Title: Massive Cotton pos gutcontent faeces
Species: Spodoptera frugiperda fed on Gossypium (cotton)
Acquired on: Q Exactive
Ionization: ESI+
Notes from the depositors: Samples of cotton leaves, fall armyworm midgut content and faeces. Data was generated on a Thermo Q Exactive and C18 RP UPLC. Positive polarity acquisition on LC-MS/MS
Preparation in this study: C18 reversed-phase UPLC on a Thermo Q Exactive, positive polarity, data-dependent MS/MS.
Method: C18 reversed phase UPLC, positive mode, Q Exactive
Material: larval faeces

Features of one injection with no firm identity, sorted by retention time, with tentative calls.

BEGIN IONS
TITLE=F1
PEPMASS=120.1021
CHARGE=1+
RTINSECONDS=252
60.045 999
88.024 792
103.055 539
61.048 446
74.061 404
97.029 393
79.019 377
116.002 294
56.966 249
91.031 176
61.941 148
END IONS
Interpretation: Neutral losses: C2H6O to 74.061. By mass alone: 74.061 C3H8NO+, 60.045 C2H6NO+. No formula scored well. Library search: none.

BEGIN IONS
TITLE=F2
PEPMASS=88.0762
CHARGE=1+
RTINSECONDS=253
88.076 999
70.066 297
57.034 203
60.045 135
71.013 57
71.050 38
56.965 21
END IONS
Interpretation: Neutral losses: NH3 to 71.050, H2O to 70.066, C2H4 to 60.045, CH5N to 57.034. Likely formula C4H9NO ([M+H]+, ion C4H10NO+).
Chance of each structure for C4H9NO [M+H]+: N-ethylacetamide, CCNC(C)=O, p=43%; 3-methylazetidin-2-ol, CC1CNC1O, p=6%; 1-methylazetidin-2-ol, CN1CCC1O, p=6%; 2-methylazetidin-2-ol, CC1(O)CCN1, p=4%; something else, p=41%

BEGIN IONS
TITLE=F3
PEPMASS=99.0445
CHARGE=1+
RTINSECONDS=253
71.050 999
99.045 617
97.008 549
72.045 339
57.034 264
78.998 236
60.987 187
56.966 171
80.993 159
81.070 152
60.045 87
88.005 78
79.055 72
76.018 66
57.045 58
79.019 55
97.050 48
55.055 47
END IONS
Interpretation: Neutral losses: CO to 71.050, C2H2O to 57.034. The ion is C5H7O2+.

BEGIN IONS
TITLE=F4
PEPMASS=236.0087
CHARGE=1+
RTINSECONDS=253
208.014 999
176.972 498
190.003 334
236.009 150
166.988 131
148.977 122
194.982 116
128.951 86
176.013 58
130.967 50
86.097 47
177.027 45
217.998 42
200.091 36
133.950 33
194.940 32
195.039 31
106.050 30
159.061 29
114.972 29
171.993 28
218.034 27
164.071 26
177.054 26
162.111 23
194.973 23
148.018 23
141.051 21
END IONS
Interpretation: Reads as inorganic or metal-containing ion.

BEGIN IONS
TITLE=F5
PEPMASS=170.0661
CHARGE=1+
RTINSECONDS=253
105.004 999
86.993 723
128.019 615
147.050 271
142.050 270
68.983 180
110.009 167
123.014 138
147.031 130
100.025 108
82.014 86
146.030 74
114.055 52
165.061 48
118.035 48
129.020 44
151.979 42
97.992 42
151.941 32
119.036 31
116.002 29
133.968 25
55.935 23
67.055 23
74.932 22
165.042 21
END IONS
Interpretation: Probably not a sample metabolite as such: magnesium adduct ion, MgC6H12NO3+.

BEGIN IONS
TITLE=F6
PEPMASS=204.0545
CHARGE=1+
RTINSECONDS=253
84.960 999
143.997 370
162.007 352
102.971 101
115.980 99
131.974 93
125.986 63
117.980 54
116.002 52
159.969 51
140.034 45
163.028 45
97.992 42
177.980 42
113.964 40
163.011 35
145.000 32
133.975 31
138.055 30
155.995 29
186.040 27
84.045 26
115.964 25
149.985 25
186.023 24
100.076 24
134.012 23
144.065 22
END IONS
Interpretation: Probably not a sample metabolite as such: calcium adduct ion, CaC7H13N2ONa+.

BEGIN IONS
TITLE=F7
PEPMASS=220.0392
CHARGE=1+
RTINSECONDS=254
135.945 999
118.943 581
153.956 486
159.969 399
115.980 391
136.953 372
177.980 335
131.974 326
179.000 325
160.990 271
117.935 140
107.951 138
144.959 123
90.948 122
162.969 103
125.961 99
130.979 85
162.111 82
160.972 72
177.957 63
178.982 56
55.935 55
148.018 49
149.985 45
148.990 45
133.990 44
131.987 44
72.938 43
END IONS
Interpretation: Reads as inorganic or metal-containing ion.

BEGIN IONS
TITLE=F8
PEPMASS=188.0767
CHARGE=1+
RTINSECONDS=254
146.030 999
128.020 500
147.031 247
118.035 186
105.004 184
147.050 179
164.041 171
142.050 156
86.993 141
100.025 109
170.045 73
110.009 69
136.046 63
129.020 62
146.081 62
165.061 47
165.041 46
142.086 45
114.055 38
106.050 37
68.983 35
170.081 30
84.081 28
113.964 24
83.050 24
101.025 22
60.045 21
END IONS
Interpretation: Neutral losses: C3H6 to 146.030. No formula scored well. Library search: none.

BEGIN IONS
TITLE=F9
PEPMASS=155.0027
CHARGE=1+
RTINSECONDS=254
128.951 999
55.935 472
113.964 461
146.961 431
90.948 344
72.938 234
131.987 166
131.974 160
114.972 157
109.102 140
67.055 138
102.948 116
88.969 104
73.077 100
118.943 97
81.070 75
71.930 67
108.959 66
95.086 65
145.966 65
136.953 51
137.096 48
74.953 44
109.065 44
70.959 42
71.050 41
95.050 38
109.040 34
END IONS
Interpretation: Reads as inorganic or metal-containing ion.

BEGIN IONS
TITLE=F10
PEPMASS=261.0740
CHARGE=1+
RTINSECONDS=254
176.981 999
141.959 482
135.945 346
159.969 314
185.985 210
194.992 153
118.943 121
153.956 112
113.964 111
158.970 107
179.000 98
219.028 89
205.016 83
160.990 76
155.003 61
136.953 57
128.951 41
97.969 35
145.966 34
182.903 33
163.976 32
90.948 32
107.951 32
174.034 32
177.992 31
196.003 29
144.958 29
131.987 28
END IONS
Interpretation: Probably not a sample metabolite as such: iron adduct ion, FeC6H20N3O3Na+.

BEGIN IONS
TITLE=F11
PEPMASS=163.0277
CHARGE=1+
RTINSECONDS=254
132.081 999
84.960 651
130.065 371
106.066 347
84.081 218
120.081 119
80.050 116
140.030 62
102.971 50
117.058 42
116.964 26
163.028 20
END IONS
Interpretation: Reads as inorganic or metal-containing ion. A better scan would help confirm this.

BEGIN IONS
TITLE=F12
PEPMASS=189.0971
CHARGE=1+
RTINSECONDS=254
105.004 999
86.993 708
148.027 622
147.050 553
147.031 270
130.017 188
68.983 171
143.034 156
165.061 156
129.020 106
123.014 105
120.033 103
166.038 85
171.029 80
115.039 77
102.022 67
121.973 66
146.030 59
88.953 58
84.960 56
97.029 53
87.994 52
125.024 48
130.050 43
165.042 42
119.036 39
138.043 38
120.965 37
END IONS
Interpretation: Neutral losses: C3H6 to 147.050. No formula scored well. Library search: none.

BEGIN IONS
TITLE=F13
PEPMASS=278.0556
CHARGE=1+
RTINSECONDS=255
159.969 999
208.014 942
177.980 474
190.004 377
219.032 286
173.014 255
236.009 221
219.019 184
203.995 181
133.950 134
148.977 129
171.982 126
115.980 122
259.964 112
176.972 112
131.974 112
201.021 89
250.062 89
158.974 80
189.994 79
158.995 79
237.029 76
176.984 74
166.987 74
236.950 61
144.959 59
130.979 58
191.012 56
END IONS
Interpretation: Probably not a sample metabolite as such: iron adduct ion, FeC8H18N2O5+.

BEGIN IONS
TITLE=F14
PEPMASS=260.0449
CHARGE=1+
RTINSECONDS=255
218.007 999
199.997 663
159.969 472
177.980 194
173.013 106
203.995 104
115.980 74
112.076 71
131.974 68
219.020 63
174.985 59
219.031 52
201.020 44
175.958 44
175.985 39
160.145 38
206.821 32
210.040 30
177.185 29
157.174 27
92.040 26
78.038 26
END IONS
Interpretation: Probably not a sample metabolite as such: iron adduct ion, FeC8H16N2O4+.

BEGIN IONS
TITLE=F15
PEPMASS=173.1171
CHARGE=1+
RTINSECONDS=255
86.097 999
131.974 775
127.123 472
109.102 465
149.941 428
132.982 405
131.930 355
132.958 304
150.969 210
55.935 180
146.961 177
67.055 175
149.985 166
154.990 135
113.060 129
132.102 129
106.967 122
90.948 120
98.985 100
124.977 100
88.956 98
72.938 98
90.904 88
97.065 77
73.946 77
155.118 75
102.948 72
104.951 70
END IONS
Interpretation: Neutral losses: CH2O2 + H2O to 109.102. By mass alone: 132.102 C6H14NO2+, 127.123 C7H15N2+, 113.060 C6H9O2+, 109.102 C8H13+, 97.065 C6H9O+, 67.055 C5H7+. No formula scored well. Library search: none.

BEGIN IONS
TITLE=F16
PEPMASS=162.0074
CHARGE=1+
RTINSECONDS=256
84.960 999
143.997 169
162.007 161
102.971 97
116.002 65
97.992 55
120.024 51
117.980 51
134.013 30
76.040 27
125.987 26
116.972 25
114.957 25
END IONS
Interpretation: Reads as inorganic or metal-containing ion.

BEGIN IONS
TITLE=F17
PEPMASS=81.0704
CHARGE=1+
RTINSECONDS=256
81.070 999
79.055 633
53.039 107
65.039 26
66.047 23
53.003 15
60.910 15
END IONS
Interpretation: Neutral losses: C2H4 to 53.039. By mass alone: 79.055 C6H7+, 53.039 C4H5+. No formula scored well. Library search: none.

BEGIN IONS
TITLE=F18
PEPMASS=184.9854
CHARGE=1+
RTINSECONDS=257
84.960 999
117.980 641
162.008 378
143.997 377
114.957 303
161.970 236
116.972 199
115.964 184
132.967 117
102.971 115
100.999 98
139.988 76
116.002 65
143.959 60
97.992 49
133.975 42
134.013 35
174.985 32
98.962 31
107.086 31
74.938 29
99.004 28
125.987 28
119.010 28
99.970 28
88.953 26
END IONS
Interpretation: Reads as inorganic or metal-containing ion.

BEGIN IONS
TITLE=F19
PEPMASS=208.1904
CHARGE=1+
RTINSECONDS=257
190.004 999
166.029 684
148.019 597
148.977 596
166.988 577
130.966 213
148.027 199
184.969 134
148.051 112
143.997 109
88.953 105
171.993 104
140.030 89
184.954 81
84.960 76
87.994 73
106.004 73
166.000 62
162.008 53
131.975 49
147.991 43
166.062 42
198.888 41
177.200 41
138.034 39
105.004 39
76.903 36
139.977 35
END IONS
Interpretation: Reads as inorganic or metal-containing ion. A better scan would help confirm this.
